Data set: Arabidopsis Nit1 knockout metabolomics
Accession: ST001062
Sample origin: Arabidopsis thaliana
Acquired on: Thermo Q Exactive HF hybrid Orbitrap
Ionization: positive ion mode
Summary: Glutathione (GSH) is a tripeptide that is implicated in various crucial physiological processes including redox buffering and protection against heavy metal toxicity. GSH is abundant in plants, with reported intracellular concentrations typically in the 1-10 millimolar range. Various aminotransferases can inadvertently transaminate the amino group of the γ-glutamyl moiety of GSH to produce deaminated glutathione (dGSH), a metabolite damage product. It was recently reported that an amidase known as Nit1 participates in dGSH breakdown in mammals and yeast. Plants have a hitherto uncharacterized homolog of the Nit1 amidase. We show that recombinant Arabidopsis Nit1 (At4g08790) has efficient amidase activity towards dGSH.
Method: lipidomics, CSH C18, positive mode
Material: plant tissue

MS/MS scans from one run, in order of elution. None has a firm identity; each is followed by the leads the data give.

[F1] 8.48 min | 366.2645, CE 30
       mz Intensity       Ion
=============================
   88.076        37
   88.112       999 C5H14N+
  304.208        32
ID: Ion formula probably C21H36NO4+.

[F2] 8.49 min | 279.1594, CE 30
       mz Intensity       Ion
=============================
  149.023       999 C8H5O3+
ID: Tentatively Dibutyl phthalate, CCCCOC(=O)c1ccccc1C(=O)OCCCC or a related isomer (C16H22O4, [M+H]+). Class: Benzene and substituted derivatives.
Structure candidates for C16H22O4 [M+H]+, most likely first: Dibutyl phthalate, CCCCOC(=O)c1ccccc1C(=O)OCCCC: 0.48 | Diisobutyl phthalate, CC(C)COC(=O)c1ccccc1C(=O)OCC(C)C: 0.06 | Octyl hydrogen phthalate, CCCCCCCCOC(=O)c1ccccc1C(=O)O: 0.05 | other: 0.41

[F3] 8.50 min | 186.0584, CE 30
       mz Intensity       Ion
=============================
   93.057        14 C6H7N+•
  106.065        63  C7H8N+
  168.048        18 C8H10NOS+
  186.058       999 precursor
ID: Ion formula probably C8H12NO2S+. The call may need more than this one scan.

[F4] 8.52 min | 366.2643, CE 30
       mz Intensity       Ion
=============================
   88.076        32
   88.112       999 C5H14N+
  214.835        76
ID: Composition C21H36NO4+; not identified further. A better scan would help confirm this.
Structure candidates for C21H32O4 [M+NH4]+, most likely first: CC(=O)C1(O)CCC2C3CCC4CC(O)CCC4(C)C3C(=O)CC21C: 0.12 | other: 0.88

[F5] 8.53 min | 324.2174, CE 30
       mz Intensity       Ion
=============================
  125.108        71
  149.024       999 C8H5O3+
  205.087       102
  219.157       127
  266.296        72
  269.847        65
ID: Likely Dipentyl phthalate, CCCCCOC(=O)c1ccccc1C(=O)OCCCCC or a close isomer (C18H26O4, [M+NH4]+). Class: Benzene and substituted derivatives.

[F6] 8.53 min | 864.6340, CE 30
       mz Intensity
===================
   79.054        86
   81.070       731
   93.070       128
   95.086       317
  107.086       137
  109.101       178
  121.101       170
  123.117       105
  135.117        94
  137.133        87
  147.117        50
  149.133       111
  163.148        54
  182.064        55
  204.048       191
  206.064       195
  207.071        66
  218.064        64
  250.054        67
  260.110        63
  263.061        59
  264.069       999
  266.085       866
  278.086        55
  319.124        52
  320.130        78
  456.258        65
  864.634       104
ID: Small ions: 163.148 C12H19+, 149.133 C11H17+, 137.133 C10H17+, 135.117 C10H15+, 123.117 C9H15+, 121.101 C9H13+, 109.101 C8H13+, 107.086 C8H11+, 95.086 C7H11+, 93.070 C7H9+, 81.070 C6H9+, 79.054 C6H7+. Formula: undetermined. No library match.

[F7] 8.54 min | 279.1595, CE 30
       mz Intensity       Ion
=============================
  149.024       999 C8H5O3+
ID: Tentatively Dibutyl phthalate, CCCCOC(=O)c1ccccc1C(=O)OCCCC or a related isomer (C16H22O4, [M+H]+).
Structure candidates for C16H22O4 [M+H]+, most likely first: Dibutyl phthalate, CCCCOC(=O)c1ccccc1C(=O)OCCCC: 0.47 | Diisobutyl phthalate, CC(C)COC(=O)c1ccccc1C(=O)OCC(C)C: 0.07 | Octyl hydrogen phthalate, CCCCCCCCOC(=O)c1ccccc1C(=O)O: 0.05 | MEHP, CCCCC(CC)COC(=O)c1ccccc1C(=O)O: 0.04 | other: 0.37

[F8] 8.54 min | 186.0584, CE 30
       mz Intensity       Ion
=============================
   93.058        12 C6H7N+•
  106.065        59  C7H8N+
  168.048        20 C8H10NOS+
  186.058       999 precursor
ID: Ion formula probably C8H12NO2S+. The call may need more than this one scan.

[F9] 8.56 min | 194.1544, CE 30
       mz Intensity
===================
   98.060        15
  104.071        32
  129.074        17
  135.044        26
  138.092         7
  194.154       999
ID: Neutral losses: C4H8 to 138.092. Small ions: 138.092 C8H12NO+, 98.060 C5H8NO+. Formula: undetermined. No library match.

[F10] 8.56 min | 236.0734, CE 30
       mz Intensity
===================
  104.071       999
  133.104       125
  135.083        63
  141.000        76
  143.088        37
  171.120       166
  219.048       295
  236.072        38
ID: Small ions: 104.071 C4H10NO2+. Formula: undetermined. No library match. The spectrum may be mixed.

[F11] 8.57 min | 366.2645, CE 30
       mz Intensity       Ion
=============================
   88.076        51 C4H10NO+
   88.112       999 C5H14N+
  213.179        83
ID: Composition C21H36NO4+; not identified further. A better scan would help confirm this.
Structure candidates for C21H32O4 [M+NH4]+, most likely first: CC(=O)C1(O)CCC2C3CCC4CC(O)CCC4(C)C3C(=O)CC21C: 0.12 | other: 0.88

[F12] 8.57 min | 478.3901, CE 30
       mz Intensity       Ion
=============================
   88.112       999 C5H14N+
ID: Ion formula probably C29H52NO4+.

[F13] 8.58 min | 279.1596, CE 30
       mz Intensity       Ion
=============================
  149.024       999 C8H5O3+
ID: Tentatively Dibutyl phthalate, CCCCOC(=O)c1ccccc1C(=O)OCCCC or a related isomer (C16H22O4, [M+H]+). Class: Benzene and substituted derivatives.
Structure candidates for C16H22O4 [M+H]+, most likely first: Dibutyl phthalate, CCCCOC(=O)c1ccccc1C(=O)OCCCC: 0.48 | Diisobutyl phthalate, CC(C)COC(=O)c1ccccc1C(=O)OCC(C)C: 0.07 | Octyl hydrogen phthalate, CCCCCCCCOC(=O)c1ccccc1C(=O)O: 0.06 | MEHP, CCCCC(CC)COC(=O)c1ccccc1C(=O)O: 0.04 | other: 0.35

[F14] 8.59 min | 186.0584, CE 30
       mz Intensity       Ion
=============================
   93.057        12 C6H7N+•
  106.065        60  C7H8N+
  168.048        19 C8H10NOS+
  186.058       999 precursor
ID: Ion formula probably C8H12NO2S+. The call may need more than this one scan.

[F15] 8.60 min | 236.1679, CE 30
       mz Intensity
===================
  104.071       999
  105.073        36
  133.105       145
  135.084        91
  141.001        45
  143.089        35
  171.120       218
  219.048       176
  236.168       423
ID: Tentative formulas, best first: C11H26NO2S+ (score 0.80, explains 76%). The first would be C11H25NO2S as [M+H]+. If C11H26NO2S+: main product ions: 171.120 C10H19S+, 135.084 C6H15OS+, 133.105 C7H17S+, 104.071 C4H10NO2+. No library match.

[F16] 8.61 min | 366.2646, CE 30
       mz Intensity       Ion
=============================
   88.076        58 C4H10NO+
   88.112       999 C5H14N+
  216.779        41
ID: Ion formula probably C21H36NO4+.

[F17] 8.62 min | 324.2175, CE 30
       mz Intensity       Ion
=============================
  149.024       999 C8H5O3+
  205.087       222
  213.164       190 C16H21+
  213.188       200
ID: Ion formula probably C18H30NO4+. Class: Benzene and substituted derivatives.

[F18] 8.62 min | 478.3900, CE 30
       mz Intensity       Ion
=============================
   88.112       999 C5H14N+
ID: Ion formula probably C29H52NO4+.

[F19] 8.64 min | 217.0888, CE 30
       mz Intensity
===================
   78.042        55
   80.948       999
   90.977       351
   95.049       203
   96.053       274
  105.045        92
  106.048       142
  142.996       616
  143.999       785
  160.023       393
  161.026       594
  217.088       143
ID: Neutral losses: C4H8 to 161.026. Small ions: 95.049 C6H7O+. Formula: undetermined. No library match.
